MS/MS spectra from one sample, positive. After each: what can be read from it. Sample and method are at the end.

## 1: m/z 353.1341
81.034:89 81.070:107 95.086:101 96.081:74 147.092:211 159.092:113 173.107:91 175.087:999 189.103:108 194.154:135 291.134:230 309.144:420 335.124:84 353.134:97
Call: [M+H]+ of C16H20N2O7, probably Cc1cc2nc(C(=O)O)c(=O)n(CC(O)C(O)C(O)CO)c2cc1C. (p = 0.74). Elutes at 640 s.
Structure candidates for C16H20N2O7 [M+H]+, most likely first: Cc1cc2nc(C(=O)O)c(=O)n(CC(O)C(O)C(O)CO)c2cc1C: 74%; Cc1cc2[nH]c(=O)c(C(=O)O)nc2c(CC(O)C(O)C(O)CO)c1C: 3%; other: 23%
Peaks: 81.034: C5H5O+; 81.070: C6H9+; 95.086: C7H11+; 96.081: C6H10N+; 147.092: C9H11N2+; 159.092: C10H11N2+; 173.107: C11H13N2+; 175.087: C10H11N2O+; 189.103: C11H13N2O+; 291.134: C15H19N2O4+ (CH2O3 lost); 309.144: C15H21N2O5+ (CO2 lost); 335.124: C16H19N2O6+ (H2O lost); 353.134: precursor

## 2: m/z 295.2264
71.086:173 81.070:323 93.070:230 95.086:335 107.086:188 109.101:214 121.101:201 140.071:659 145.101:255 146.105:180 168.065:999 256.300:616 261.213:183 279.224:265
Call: C18H31O3+; most likely C18H30O3 as [M+H]+. No structure assigned. Much of the strong signal is not assigned to this ion. Elutes at 641 s.

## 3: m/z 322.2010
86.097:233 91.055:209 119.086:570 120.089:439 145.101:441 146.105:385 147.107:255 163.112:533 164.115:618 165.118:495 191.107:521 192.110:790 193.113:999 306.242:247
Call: The ion is C18H28NO4+. Much of the strong signal is not assigned to this ion. Elutes at 642 s.

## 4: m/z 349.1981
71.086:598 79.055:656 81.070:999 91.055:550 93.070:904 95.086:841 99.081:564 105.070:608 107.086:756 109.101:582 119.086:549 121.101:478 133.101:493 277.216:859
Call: C18H30NaO5+; most likely C18H30O5 as [M+Na]+. No structure assigned. Class: Prenol lipids. A better scan would help confirm this. (p = 0.92). Elutes at 643 s.
Peaks: 71.086: C5H11+; 79.055: C6H7+; 81.070: C6H9+; 91.055: C7H7+; 93.070: C7H9+; 95.086: C7H11+; 99.081: C6H11O+; 105.070: C8H9+; 107.086: C8H11+; 109.101: C8H13+; 119.086: C9H11+; 121.101: C9H13+; 133.101: C10H13+

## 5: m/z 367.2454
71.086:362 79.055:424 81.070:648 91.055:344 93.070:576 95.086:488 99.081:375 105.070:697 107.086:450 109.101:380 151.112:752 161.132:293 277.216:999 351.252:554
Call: By mass alone: 161.132 C12H17+, 151.112 C10H15O+, 109.101 C8H13+, 107.086 C8H11+, 105.070 C8H9+, 99.081 C6H11O+, 95.086 C7H11+, 93.070 C7H9+, 91.055 C7H7+, 81.070 C6H9+, 79.055 C6H7+. Ranked ion formulas (unconfirmed): C19H36NaO5+ (90% of fragment height). Elutes at 645 s.

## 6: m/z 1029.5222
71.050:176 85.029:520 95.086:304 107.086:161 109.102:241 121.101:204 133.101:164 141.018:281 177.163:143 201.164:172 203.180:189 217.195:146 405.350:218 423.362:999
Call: Likely Pisumsaponin I, CC1OC(OC2C(OC3C(OC4CCC5(C)C(CCC6(C)C5CC=C5C7CC(C)(C)CC(OC(=O)CC(=O)O)C7(C)CCC56C)C4(C)CO)OC(C(=O)O)C(O)C3O)OC(CO)C(O)C2O)C(O)C(O)C1O or a close isomer (C51H80O21, [M+H]+). (p = 0.75). Elutes at 647 s.
Structure candidates for C51H80O21 [M+H]+, most likely first: Pisumsaponin I, CC1OC(OC2C(OC3C(OC4CCC5(C)C(CCC6(C)C5CC=C5C7CC(C)(C)CC(OC(=O)CC(=O)O)C7(C)CCC56C)C4(C)CO)OC(C(=O)O)C(O)C3O)OC(CO)C(O)C2O)C(O)C(O)C1O: 10%; other: 90%
Peaks: 71.050: C4H7O+; 85.029: C4H5O2+; 95.086: C7H11+; 107.086: C8H11+; 109.102: C8H13+; 121.101: C9H13+; 133.101: C10H13+; 141.018: C6H5O4+; 177.163: C13H21+; 201.164: C15H21+; 203.180: C15H23+; 217.195: C16H25+; 423.362: C30H47O+

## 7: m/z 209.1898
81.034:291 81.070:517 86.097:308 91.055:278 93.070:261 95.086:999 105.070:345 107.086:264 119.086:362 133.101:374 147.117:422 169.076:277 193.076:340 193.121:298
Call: By mass alone: 107.086 C8H11+, 95.086 C7H11+, 93.070 C7H9+, 81.070 C6H9+, 81.034 C5H5O+. Elutes at 649 s.

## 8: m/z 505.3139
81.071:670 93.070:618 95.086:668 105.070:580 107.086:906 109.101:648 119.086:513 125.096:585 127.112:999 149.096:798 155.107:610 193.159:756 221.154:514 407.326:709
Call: By mass alone: 155.107 C9H15O2+, 149.096 C10H13O+, 127.112 C8H15O+, 125.096 C8H13O+, 119.086 C9H11+, 109.101 C8H13+, 107.086 C8H11+, 105.070 C8H9+, 95.086 C7H11+, 93.070 C7H9+. Elutes at 649 s.

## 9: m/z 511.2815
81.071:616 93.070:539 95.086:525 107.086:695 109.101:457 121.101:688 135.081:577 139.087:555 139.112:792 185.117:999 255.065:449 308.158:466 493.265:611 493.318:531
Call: C29H39N2O6+; most likely C29H38N2O6 as [M+H]+. No structure assigned. A better scan would help confirm this. (p = 0.84). Elutes at 650 s.
Peaks: 81.071: C6H9+; 93.070: C7H9+; 95.086: C7H11+; 107.086: C8H11+; 109.101: C8H13+; 121.101: C9H13+; 135.081: C9H11O+; 139.087: C7H11N2O+; 139.112: C9H15O+; 185.117: C10H17O3+; 255.065: C15H11O4+

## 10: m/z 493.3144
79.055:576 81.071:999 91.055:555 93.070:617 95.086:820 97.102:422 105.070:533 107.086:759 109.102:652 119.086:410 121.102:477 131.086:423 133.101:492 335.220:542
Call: By mass alone: 133.101 C10H13+, 131.086 C10H11+, 121.102 C9H13+, 119.086 C9H11+, 109.102 C8H13+, 107.086 C8H11+, 105.070 C8H9+, 97.102 C7H13+, 95.086 C7H11+, 93.070 C7H9+, 91.055 C7H7+. Elutes at 651 s.

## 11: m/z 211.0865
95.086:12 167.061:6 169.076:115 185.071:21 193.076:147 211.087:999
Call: [M+H]+ of C13H10N2O, probably 1-acetyl beta carboline, CC(=O)c1nccc2c1[nH]c1ccccc12. (p = 0.74). Elutes at 653 s.
Structure candidates for C13H10N2O [M+H]+, most likely first: 1-acetyl beta carboline, CC(=O)c1nccc2c1[nH]c1ccccc12: 74%; 1-(9H-pyrido[3,4-b]indol-4-yl)ethanone, CC(=O)c1cncc2[nH]c3ccccc3c12: 5%; other: 21%
Peaks: 167.061: C11H7N2+ (C2H4O lost); 169.076: C11H9N2+ (C2H2O lost); 185.071: C11H9N2O+ (C2H2 lost); 193.076: C13H9N2+ (H2O lost); 211.087: precursor

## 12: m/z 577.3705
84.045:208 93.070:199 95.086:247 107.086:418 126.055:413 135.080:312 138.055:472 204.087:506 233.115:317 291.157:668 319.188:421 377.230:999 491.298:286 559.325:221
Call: By mass alone: 138.055 C7H8NO2+, 135.080 C9H11O+, 126.055 C6H8NO2+, 107.086 C8H11+, 95.086 C7H11+, 93.070 C7H9+, 84.045 C4H6NO+. Elutes at 653 s.

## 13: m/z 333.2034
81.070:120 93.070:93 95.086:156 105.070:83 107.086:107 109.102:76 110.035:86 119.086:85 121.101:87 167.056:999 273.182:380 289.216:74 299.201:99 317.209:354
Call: Tentative composition C18H30NaO4+. Elutes at 655 s.

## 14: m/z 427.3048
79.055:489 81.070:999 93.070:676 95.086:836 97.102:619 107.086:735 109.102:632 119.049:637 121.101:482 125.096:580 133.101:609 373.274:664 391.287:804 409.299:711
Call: Losses from the precursor: 3 H2O to 373.274. By mass alone: 133.101 C10H13+, 125.096 C8H13O+, 121.101 C9H13+, 109.102 C8H13+, 107.086 C8H11+, 97.102 C7H13+, 95.086 C7H11+, 93.070 C7H9+, 81.070 C6H9+. Elutes at 655 s.

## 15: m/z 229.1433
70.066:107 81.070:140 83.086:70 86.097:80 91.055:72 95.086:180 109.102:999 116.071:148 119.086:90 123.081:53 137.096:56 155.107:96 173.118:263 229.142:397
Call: By mass alone: 173.118 C9H17O3+, 155.107 C9H15O2+, 137.096 C9H13O+, 123.081 C8H11O+, 109.102 C8H13+, 95.086 C7H11+, 86.097 C5H12N+, 83.086 C6H11+. Elutes at 656 s.

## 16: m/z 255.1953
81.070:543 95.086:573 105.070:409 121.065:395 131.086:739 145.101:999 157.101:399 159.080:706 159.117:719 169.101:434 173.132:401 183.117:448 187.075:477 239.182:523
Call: Tentative composition C15H27O3+. (p = 0.81). Elutes at 657 s.
Peaks: 81.070: C6H9+; 95.086: C7H11+; 105.070: C8H9+; 121.065: C8H9O+; 131.086: C10H11+; 157.101: C12H13+ (C3H14O3 lost); 159.117: C12H15+ (C3H12O3 lost); 173.132: C13H17+ (C2H10O3 lost)

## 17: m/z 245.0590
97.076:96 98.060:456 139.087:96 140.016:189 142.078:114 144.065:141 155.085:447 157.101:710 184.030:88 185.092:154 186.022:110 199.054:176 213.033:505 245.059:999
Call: Tentative composition C9H13N2O4S+. (p = 0.59). Elutes at 658 s.
Peaks: 97.076: C5H9N2+; 98.060: C5H8NO+; 139.087: C7H11N2O+; 140.016: C6H6NOS+; 144.065: C6H10NO3+; 184.030: C7H8N2O2S+•; 185.092: C8H13N2O3+ (COS lost); 186.022: C7H8NO3S+ (C2H5NO lost); 199.054: C8H11N2O2S+ (CH2O2 lost); 213.033: C8H9N2O3S+ (CH4O lost); 245.059: precursor

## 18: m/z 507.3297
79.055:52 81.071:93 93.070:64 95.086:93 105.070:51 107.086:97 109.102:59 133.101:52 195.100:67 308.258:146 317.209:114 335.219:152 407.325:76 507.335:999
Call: By mass alone: 133.101 C10H13+, 109.102 C8H13+, 107.086 C8H11+, 105.070 C8H9+, 95.086 C7H11+, 93.070 C7H9+. Elutes at 658 s.

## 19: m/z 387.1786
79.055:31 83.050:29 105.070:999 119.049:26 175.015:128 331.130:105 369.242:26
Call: Tentative composition C22H27O6+. (p = 0.64). Elutes at 659 s.
Structure candidates for C22H26O6 [M+H]+, most likely first: Cc1ccc(C2OC3COC(c4ccc(C)cc4)OC3C(C(O)CO)O2)cc1: 49%; other: 51%
Peaks: 105.070: C8H9+

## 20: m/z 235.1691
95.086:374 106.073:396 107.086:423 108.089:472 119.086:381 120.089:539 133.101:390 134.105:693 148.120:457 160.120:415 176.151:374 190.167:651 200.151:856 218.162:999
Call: C15H23O2+; most likely C15H22O2 as [M+H]+. No structure assigned. Much of the strong signal is not assigned to this ion. Elutes at 660 s.

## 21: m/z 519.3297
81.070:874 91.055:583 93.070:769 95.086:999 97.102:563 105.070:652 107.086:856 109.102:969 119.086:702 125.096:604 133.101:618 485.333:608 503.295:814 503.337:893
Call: By mass alone: 133.101 C10H13+, 125.096 C8H13O+, 119.086 C9H11+, 109.102 C8H13+, 107.086 C8H11+, 105.070 C8H9+, 97.102 C7H13+, 95.086 C7H11+, 93.070 C7H9+, 91.055 C7H7+, 81.070 C6H9+. Elutes at 661 s.

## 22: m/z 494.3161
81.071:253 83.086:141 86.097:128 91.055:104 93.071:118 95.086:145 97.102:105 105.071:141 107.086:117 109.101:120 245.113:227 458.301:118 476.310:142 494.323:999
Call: By mass alone: 109.101 C8H13+, 107.086 C8H11+, 97.102 C7H13+, 95.086 C7H11+, 91.055 C7H7+, 86.097 C5H12N+, 83.086 C6H11+. Elutes at 662 s.

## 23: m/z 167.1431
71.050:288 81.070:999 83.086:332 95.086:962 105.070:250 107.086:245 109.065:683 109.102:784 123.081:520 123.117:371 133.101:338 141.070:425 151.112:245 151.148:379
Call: By mass alone: 151.148 C11H19+, 151.112 C10H15O+, 123.117 C9H15+, 123.081 C8H11O+, 109.102 C8H13+, 109.065 C7H9O+, 107.086 C8H11+, 95.086 C7H11+, 83.086 C6H11+. Elutes at 662 s.

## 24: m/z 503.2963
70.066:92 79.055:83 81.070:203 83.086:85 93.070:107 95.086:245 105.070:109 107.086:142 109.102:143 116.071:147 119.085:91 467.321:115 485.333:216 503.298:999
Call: Losses from the precursor: HCl to 467.321. By mass alone: 119.085 C9H11+, 116.071 C5H10NO2+, 109.102 C8H13+, 107.086 C8H11+, 105.070 C8H9+, 95.086 C7H11+, 93.070 C7H9+, 83.086 C6H11+. Elutes at 663 s.

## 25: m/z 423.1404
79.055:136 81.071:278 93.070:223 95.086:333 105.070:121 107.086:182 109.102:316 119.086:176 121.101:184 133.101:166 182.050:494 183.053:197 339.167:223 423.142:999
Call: C22H24NaO7+; most likely C22H24O7 as [M+Na]+. No structure assigned. A better scan would help confirm this. (p = 0.81). Elutes at 664 s.
Peaks: 79.055: C6H7+; 81.071: C6H9+; 93.070: C7H9+; 95.086: C7H11+; 105.070: C8H9+; 107.086: C8H11+; 109.102: C8H13+; 119.086: C9H11+; 121.101: C9H13+; 133.101: C10H13+; 423.142: precursor

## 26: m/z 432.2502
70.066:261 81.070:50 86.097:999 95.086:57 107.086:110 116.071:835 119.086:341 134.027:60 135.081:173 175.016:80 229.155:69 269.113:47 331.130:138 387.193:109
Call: Losses from the precursor: C2H7N to 387.193. By mass alone: 135.081 C9H11O+, 119.086 C9H11+, 116.071 C5H10NO2+, 107.086 C8H11+, 95.086 C7H11+, 86.097 C5H12N+. Elutes at 666 s.

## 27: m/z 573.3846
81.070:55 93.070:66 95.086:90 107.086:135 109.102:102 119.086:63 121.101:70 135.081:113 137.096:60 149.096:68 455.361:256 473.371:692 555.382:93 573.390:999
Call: By mass alone: 149.096 C10H13O+, 137.096 C9H13O+, 135.081 C9H11O+, 121.101 C9H13+, 119.086 C9H11+, 109.102 C8H13+, 107.086 C8H11+, 95.086 C7H11+, 93.070 C7H9+, 81.070 C6H9+. Elutes at 667 s.

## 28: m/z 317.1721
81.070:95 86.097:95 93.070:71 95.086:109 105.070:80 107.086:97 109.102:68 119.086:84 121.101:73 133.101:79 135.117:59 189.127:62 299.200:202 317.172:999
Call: By mass alone: 135.117 C10H15+, 133.101 C10H13+, 121.101 C9H13+, 119.086 C9H11+, 109.102 C8H13+, 107.086 C8H11+, 105.070 C8H9+, 95.086 C7H11+, 93.070 C7H9+, 86.097 C5H12N+, 81.070 C6H9+. Elutes at 667 s.

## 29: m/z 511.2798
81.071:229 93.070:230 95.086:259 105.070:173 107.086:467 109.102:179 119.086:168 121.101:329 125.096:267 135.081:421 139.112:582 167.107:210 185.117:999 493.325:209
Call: C29H39N2O6+; most likely C29H38N2O6 as [M+H]+. No structure assigned. A better scan would help confirm this. (p = 0.91). Elutes at 671 s.
Peaks: 81.071: C6H9+; 93.070: C7H9+; 95.086: C7H11+; 105.070: C8H9+; 107.086: C8H11+; 109.102: C8H13+; 119.086: C9H11+; 121.101: C9H13+; 125.096: C8H13O+; 135.081: C9H11O+; 139.112: C9H15O+; 167.107: C10H15O2+; 185.117: C10H17O3+

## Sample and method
Species: Streptomyces clavuligerus
MS platform: Q Exactive
Genotype: nocE overexpression
Extract: methanol
Data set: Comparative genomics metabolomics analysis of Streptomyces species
